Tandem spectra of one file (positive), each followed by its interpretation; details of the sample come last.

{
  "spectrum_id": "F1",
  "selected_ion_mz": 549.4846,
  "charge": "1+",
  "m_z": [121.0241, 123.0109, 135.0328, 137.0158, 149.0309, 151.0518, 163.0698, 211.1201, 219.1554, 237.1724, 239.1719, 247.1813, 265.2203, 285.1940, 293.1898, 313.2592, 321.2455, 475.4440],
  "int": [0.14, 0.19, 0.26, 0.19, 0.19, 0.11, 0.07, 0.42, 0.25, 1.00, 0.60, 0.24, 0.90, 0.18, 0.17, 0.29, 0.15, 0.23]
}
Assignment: Composition C35H65O4+; not identified further. A better scan would help confirm this. Elutes at 27.5 min.

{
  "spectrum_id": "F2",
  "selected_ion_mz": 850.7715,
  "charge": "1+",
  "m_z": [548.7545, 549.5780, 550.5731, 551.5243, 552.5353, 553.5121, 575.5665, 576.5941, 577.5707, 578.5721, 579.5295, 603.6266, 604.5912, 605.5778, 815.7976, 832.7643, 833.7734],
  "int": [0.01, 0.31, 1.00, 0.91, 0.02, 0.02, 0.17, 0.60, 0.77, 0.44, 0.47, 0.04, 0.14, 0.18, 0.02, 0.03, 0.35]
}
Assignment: Best ion formula, uncertain: C53H102NO6+. What was isolated is the M+2 isotope of that ion. Elutes at 27.5 min.

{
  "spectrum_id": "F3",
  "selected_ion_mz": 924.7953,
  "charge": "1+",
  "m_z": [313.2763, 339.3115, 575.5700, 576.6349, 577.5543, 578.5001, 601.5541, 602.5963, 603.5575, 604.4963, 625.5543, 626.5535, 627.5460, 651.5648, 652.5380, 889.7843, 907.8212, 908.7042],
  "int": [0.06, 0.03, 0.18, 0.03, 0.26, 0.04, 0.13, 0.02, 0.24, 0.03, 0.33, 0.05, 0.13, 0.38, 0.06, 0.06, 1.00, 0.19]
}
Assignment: Best ion formula, uncertain: C59H106NO6+. Elutes at 27.4 min.

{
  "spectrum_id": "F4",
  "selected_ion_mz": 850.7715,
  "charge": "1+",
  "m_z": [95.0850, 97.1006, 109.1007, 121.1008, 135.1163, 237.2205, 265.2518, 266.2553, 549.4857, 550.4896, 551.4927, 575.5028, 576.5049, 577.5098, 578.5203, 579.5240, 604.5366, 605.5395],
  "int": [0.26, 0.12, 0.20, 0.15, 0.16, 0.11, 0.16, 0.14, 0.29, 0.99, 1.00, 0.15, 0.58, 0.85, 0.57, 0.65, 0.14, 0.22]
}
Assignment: Best ion formula, uncertain: C53H102NO6+. What was isolated is the M+2 isotope of that ion. Elutes at 27.5 min.

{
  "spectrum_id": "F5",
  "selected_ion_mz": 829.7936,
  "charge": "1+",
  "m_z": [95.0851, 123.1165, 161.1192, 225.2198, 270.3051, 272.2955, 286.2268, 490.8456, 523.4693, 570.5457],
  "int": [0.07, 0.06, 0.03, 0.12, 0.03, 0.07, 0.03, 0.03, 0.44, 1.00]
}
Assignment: Small ions: 123.1165 C9H15+, 95.0851 C7H11+. Elutes at 27.4 min.

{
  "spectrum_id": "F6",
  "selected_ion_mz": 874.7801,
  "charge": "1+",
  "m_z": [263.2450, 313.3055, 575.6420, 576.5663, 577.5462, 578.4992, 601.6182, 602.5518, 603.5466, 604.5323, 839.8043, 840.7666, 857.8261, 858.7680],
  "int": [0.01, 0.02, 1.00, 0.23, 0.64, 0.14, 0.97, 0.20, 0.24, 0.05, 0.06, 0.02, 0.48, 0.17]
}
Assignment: Best ion formula, uncertain: C55H104NO6+. Elutes at 27.5 min.

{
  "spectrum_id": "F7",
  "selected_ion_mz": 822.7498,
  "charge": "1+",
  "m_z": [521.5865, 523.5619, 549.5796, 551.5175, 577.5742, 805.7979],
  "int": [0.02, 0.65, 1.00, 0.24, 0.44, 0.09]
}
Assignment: Composition C51H100NO6+; not identified further. A better scan would help confirm this. Elutes at 27.5 min.

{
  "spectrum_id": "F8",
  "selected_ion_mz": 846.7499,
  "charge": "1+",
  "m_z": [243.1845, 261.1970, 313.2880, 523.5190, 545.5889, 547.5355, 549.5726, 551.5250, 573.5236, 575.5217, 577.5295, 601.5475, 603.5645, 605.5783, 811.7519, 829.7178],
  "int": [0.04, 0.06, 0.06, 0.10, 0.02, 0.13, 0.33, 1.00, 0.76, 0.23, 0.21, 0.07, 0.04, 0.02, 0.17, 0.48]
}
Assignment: Composition C53H100NO6+; not identified further. A better scan would help confirm this. Confidence 0.97. Elutes at 27.3 min.
Assigned peaks: 313.2880 = C23H37+; 573.5236 = C38H69O3+; 575.5217 = C34H71O6+

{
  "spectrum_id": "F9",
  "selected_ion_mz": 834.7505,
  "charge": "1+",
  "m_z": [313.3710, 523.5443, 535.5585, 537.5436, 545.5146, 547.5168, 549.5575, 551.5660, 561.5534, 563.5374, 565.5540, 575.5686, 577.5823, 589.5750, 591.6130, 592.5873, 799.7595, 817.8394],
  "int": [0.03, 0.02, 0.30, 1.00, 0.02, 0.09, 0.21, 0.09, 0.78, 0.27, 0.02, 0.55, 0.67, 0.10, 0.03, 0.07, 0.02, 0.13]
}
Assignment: Best ion formula, uncertain: C52H100NO6+. Elutes at 27.4 min.

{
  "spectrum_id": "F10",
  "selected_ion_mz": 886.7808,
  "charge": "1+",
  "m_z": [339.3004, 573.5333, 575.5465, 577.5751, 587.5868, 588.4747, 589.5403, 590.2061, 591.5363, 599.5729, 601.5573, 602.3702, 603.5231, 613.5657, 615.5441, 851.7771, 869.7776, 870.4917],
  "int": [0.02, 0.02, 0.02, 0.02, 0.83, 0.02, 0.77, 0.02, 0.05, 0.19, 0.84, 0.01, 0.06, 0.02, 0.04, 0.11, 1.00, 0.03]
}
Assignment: Best ion formula, uncertain: C56H104NO6+. Confidence 0.89. Elutes at 27.3 min.
Assigned peaks: 589.5403 = C38H71NO3+•; 599.5729 = C41H75O2+; 869.7776 = C56H103NO5+•

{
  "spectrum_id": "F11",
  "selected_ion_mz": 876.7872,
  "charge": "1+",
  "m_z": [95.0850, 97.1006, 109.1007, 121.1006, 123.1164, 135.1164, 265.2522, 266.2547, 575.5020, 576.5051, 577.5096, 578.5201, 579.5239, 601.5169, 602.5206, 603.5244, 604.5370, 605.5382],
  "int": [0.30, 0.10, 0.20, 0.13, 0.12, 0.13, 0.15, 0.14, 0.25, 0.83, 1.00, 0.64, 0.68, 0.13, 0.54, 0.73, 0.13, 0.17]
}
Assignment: Best ion formula, uncertain: C55H104NO6+. What was isolated is the M+2 isotope of that ion. Elutes at 27.5 min.

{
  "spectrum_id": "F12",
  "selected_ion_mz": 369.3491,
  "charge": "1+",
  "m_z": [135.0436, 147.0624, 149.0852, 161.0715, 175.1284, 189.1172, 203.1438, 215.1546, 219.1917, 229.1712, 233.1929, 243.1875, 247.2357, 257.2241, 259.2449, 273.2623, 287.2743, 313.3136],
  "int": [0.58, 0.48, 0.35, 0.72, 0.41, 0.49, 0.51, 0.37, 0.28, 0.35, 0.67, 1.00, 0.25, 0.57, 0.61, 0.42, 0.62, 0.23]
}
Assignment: Composition C27H45+; not identified further. A better scan would help confirm this. Much of the strong signal is not assigned to this ion. Elutes at 27.5 min.

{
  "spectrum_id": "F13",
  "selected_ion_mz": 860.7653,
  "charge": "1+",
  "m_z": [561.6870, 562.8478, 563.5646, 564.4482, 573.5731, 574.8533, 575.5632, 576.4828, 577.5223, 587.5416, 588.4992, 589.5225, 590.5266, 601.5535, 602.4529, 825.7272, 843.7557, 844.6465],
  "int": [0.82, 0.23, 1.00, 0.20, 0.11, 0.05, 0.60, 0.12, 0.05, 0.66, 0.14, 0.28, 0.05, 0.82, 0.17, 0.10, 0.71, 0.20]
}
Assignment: Composition C54H102NO6+; not identified further. Elutes at 27.3 min.

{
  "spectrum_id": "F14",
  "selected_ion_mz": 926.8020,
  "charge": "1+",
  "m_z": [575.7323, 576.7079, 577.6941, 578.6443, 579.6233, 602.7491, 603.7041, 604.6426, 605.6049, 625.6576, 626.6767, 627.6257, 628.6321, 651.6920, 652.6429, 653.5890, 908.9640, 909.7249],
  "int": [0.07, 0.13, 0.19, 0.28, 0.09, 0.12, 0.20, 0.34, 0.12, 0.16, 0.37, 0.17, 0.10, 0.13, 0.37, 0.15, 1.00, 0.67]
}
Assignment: Composition C59H106NO6+; not identified further. What was isolated is the M+2 isotope of that ion. Elutes at 27.4 min.

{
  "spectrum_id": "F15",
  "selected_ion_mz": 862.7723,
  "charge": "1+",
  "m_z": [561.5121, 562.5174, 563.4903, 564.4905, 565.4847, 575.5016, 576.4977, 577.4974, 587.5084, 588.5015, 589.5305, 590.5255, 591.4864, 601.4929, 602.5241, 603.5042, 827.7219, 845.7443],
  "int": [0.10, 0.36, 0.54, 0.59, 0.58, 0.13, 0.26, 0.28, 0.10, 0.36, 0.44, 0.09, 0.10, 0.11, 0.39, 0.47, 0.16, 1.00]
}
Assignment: Best ion formula, uncertain: C54H102NO6+. What was isolated is the M+2 isotope of that ion. Elutes at 27.3 min.

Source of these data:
MS platform: LTQ Velos ETD
Sample metadata: method: LC-MS/MS lipidomics positive mode; run type: pooled QC
Dataset: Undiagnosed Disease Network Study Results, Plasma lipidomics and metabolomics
